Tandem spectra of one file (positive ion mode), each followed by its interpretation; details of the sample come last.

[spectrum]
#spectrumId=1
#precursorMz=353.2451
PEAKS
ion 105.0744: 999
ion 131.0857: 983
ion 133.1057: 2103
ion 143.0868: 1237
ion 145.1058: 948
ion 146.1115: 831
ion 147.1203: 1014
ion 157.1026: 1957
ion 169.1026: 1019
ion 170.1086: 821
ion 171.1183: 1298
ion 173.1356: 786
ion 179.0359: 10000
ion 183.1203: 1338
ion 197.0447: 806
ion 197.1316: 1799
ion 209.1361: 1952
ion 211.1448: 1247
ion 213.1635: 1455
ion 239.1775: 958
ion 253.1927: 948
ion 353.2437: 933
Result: Ion formula probably C24H33O2+. Much of the strong signal is not assigned to this ion. It comes off at 5.3 min.

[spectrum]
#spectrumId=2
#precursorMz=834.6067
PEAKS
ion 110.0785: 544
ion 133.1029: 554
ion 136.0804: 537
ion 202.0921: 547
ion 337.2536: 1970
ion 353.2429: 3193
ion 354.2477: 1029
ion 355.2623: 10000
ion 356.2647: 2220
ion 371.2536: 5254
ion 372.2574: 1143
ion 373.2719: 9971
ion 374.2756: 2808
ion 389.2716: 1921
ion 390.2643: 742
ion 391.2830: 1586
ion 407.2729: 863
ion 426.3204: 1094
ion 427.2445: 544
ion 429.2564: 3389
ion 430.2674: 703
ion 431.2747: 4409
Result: Ion formula probably C48H84NO10+. Estimated probability 0.85. It comes off at 5.0 min.

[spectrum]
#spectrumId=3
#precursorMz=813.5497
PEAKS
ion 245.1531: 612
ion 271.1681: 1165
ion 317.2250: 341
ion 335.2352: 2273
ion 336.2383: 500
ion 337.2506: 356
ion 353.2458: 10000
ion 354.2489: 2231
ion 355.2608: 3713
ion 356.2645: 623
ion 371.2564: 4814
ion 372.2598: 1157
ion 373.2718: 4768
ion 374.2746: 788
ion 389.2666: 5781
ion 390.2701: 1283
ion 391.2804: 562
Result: Ion formula probably C48H77O10+. Another ion of the same compound would help confirm this. It comes off at 5.1 min.

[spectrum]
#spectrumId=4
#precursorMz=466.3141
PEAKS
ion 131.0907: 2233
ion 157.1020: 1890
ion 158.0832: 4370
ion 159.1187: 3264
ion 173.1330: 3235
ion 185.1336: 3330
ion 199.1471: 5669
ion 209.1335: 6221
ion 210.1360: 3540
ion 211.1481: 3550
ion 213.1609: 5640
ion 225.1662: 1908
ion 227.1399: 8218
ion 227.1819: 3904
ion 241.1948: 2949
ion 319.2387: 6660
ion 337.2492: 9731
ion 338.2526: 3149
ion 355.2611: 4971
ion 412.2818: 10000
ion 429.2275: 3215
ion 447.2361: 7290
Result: Ion formula C26H44NO6+; adduct and structure open. Another ion of the same compound would help confirm this. It comes off at 5.0 min.

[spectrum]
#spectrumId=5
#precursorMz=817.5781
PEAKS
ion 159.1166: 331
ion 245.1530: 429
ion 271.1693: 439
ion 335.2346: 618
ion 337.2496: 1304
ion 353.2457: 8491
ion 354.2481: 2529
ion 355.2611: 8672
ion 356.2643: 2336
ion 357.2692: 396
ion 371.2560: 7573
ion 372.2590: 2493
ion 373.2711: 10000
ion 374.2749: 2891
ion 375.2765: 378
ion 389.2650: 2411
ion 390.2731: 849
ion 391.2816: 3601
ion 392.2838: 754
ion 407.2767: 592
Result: Ion formula C48H81O10+; adduct and structure open. This scan alone may not settle the call. It comes off at 5.3 min.

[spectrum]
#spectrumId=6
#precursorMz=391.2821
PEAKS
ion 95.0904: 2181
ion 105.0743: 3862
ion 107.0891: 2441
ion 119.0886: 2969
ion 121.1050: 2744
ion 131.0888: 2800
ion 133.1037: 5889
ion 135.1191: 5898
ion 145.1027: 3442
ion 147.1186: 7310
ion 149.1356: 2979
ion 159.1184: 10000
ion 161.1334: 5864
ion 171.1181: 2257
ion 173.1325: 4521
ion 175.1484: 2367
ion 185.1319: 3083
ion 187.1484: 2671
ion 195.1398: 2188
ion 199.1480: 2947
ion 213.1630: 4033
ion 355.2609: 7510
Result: Ion formula C24H39O4+; adduct and structure open. This scan alone may not settle the call. Much of the strong signal is not assigned to this ion. It comes off at 5.0 min.

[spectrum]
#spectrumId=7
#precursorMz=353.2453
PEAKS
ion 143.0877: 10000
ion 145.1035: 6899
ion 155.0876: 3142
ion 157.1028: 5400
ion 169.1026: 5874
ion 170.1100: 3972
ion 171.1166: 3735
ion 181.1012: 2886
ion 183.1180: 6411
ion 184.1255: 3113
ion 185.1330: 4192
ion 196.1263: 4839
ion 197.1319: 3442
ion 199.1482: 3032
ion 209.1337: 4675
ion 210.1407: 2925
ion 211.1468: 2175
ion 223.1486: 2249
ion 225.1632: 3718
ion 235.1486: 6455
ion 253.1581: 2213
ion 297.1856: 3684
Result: Assigned ions: 235.1486 C18H19+, 183.1180 C14H15+. Ion formula C24H33O2+; adduct and structure open. Likely class: Steroids and steroid derivatives. Estimated probability 1.00. It comes off at 5.1 min.

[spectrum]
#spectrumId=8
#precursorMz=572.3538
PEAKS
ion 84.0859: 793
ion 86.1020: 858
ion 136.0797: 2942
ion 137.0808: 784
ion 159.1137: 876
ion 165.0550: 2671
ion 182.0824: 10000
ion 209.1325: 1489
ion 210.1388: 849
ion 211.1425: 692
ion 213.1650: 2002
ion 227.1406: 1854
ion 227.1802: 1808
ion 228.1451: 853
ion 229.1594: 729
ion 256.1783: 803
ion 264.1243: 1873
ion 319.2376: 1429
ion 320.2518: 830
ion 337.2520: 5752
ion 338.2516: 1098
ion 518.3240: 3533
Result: Ion formula probably C33H50NO7+. Another ion of the same compound would help confirm this. Estimated probability 0.85. It comes off at 5.2 min.

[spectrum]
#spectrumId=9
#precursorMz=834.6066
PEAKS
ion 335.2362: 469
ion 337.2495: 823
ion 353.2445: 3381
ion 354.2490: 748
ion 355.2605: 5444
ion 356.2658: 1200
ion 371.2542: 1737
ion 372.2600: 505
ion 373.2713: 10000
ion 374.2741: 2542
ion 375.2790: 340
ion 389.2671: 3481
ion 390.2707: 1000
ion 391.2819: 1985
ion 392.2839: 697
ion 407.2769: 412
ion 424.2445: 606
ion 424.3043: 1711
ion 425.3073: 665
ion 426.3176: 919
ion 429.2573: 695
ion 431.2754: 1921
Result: Ion formula probably C48H84NO10+. It comes off at 5.0 min.

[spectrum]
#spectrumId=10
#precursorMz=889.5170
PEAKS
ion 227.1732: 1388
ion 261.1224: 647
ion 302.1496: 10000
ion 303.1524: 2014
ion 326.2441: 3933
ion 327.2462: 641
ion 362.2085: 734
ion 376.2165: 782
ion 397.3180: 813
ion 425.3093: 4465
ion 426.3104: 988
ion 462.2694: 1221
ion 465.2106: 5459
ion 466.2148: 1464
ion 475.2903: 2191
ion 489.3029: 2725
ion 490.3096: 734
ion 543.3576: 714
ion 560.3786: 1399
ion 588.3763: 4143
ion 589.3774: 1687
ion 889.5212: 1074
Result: Tentatively CC(C)CC(N)C(=O)NC(CC(C)C)C(=O)NC(C(=O)NC(C(=O)NC(Cc1ccc(O)cc1)C(=O)N1CCCC1C(=O)NC(Cc1c[nH]c2ccccc12)C(=O)O)C(C)C)C(C)C or a related isomer (C47H68N8O9, [M+H]+). Likely class: Polypeptides. Estimated probability 0.65. It comes off at 4.6 min.
Ranked candidates for C47H68N8O9 [M+H]+: CC(C)CC(N)C(=O)NC(CC(C)C)C(=O)NC(C(=O)NC(C(=O)NC(Cc1ccc(O)cc1)C(=O)N1CCCC1C(=O)NC(Cc1c[nH]c2ccccc12)C(=O)O)C(C)C)C(C)C (0.65) | not listed (0.35)

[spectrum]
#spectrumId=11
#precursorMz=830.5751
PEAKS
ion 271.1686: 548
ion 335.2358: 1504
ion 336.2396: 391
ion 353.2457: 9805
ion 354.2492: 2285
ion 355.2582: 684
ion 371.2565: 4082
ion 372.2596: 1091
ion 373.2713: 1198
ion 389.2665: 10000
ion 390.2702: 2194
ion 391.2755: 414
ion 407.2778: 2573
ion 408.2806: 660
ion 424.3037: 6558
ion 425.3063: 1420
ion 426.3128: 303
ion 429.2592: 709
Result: Ion formula C48H80NO10+; adduct and structure open. Another ion of the same compound would help confirm this. It comes off at 5.1 min.

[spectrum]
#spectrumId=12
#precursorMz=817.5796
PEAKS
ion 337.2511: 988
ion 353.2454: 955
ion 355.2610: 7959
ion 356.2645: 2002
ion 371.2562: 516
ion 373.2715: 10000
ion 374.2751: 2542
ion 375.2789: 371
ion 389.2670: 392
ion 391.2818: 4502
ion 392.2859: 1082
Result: Ion formula C48H81O10+; adduct and structure open. This scan alone may not settle the call. It comes off at 5.1 min.

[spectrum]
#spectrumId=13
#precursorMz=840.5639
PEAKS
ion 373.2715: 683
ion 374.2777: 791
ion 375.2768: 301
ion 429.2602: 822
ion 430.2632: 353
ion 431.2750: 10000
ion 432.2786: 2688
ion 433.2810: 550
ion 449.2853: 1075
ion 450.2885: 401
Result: Ion formula C48H80NaO10+; adduct and structure open. The selected precursor is its M+1 isotope peak. Estimated probability 0.98. It comes off at 5.3 min.

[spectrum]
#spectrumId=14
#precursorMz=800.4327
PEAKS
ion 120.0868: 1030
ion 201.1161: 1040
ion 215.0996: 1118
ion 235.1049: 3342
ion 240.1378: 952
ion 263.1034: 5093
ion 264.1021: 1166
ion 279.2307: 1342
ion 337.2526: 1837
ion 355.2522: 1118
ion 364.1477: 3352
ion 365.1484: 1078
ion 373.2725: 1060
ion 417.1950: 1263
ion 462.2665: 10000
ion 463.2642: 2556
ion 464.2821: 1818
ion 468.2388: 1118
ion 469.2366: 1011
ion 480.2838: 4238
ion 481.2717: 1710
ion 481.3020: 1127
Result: No annotation. It comes off at 4.8 min.

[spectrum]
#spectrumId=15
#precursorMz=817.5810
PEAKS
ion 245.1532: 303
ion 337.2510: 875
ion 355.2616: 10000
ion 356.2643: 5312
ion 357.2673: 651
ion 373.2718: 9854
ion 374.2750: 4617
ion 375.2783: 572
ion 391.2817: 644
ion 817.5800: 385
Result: Ion formula C48H81O10+; adduct and structure open. This scan alone may not settle the call. It comes off at 5.4 min.

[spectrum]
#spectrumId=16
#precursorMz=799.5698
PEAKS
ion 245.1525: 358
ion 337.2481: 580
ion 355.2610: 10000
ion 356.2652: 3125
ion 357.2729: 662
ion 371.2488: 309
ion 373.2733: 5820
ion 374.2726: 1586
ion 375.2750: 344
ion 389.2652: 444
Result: Ion formula probably C48H79O9+. Another ion of the same compound would help confirm this. It comes off at 5.4 min.

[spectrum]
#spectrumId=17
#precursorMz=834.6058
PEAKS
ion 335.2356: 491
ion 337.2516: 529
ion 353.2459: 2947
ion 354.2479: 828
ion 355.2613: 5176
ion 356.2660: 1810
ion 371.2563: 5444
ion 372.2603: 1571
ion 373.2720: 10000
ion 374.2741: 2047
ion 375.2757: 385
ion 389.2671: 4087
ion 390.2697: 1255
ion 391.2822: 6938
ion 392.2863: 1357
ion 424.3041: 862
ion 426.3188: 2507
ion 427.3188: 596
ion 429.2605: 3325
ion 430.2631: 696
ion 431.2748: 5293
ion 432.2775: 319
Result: Ion formula probably C48H84NO10+. Another ion of the same compound would help confirm this. It comes off at 5.2 min.

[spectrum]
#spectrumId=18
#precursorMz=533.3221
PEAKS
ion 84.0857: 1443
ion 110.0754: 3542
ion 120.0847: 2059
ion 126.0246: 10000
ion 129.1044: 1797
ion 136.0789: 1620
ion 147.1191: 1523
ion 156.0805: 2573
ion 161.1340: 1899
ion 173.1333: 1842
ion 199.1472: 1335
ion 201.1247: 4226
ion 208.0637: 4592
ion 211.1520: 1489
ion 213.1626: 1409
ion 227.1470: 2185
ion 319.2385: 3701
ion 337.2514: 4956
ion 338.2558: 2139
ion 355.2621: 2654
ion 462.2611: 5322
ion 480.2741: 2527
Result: Fragment formulas: 355.2621 C24H35O2+, 319.2385 C19H31N2O2+, 208.0637 C7H14NO4S+. Likely formula C26H45NO7S ([M+NH4]+, ion C26H49N2O7S+). Likely class: Steroids and steroid derivatives. Estimated probability 0.78. It comes off at 5.0 min.
Ranked candidates for C26H45NO7S [M+NH4]+: taurohyocholic acid, CC(CCC(=O)NCCS(=O)(=O)O)C1CCC2C3C(O)C(O)C4CC(O)CCC4(C)C3CCC12C (0.10) | CC(CCC(=O)NCCS(=O)(=O)O)C1CCC2C3(O)CCC4CC(O)CCC4(C)C3CC(O)C12C (0.05) | CC(CCC(=O)NCCS(=O)(=O)O)C1CCC2C3CC(O)C4CC(O)CCC4(C)C3CC(O)C12C (0.03) | not listed (0.82)

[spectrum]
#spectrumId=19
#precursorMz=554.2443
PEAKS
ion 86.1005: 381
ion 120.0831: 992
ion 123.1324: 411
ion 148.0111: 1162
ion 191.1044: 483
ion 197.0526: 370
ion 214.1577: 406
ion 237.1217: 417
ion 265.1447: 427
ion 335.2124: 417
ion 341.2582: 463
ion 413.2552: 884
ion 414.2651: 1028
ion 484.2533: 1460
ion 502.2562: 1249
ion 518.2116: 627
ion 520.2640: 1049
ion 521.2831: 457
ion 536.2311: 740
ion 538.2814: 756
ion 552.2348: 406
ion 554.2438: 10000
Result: Candidate ion formulas, none certain: C27H37N3NaO8+ 0.10. It comes off at 4.7 min.

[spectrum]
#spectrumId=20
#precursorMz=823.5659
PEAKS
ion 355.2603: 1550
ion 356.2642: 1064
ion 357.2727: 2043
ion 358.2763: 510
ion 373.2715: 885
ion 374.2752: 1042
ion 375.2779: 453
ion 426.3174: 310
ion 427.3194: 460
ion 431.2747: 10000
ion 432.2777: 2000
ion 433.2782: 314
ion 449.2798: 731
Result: Ion formula probably C48H80NaO9+. Another ion of the same compound would help confirm this. Estimated probability 0.81. It comes off at 5.6 min.

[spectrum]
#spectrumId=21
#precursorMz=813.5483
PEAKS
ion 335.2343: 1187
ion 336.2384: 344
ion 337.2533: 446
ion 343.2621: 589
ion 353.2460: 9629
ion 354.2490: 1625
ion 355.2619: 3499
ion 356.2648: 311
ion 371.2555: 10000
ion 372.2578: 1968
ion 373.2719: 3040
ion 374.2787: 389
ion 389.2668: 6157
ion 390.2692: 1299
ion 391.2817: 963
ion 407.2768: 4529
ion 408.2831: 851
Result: Ion formula C48H77O10+; adduct and structure open. This scan alone may not settle the call. It comes off at 5.3 min.

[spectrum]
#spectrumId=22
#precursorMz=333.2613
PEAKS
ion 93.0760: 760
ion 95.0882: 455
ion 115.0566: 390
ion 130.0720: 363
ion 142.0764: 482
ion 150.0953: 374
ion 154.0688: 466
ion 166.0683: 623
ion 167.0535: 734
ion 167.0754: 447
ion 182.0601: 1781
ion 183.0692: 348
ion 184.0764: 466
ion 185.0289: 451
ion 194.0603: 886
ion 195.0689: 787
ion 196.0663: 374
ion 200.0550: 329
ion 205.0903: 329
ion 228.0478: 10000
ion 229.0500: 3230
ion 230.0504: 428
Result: Ion formula probably C18H37O5+. This scan alone may not settle the call. Much of the strong signal is not assigned to this ion. It comes off at 4.9 min.

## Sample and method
Species: Mus musculus
MS platform: maXis 4G
Study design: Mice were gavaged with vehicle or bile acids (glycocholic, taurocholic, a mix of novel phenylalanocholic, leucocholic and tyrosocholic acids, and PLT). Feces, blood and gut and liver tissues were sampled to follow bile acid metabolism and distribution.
Extract: methanol-water (7:3)
Material: ileum
Treatment: taurocholic acid gavage
Dataset: Bile acids gavage experiment
